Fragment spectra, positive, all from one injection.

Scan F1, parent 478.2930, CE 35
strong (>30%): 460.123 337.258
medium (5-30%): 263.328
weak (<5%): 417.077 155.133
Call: Best ion formula, uncertain: C23H45NO7P+. A better scan would help confirm this. Much of the strong signal is not assigned to this ion. Eluted at 2437 s.

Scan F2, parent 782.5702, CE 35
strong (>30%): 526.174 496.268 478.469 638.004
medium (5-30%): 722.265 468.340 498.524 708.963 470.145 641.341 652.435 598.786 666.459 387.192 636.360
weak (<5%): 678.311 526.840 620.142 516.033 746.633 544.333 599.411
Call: Best ion formula, uncertain: C44H81NO8P+. A better scan would help confirm this. Much of the strong signal is not assigned to this ion. Eluted at 2438 s.

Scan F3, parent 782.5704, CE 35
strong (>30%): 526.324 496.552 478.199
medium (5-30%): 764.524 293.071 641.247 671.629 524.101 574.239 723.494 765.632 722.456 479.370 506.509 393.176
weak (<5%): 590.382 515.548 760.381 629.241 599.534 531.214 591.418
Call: Best ion formula, uncertain: C44H81NO8P+. A better scan would help confirm this. Much of the strong signal is not assigned to this ion. Eluted at 2436 s.

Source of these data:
Species named by the depositors: Spinacia oleracea
Mass spectrometer: LTQ-FT (Thermo Fisher Scientific)
Sample: organism: Spinacia oleracea; tissue: leaf; cultivar: Wasesaradaakari; treatment: UV cut film
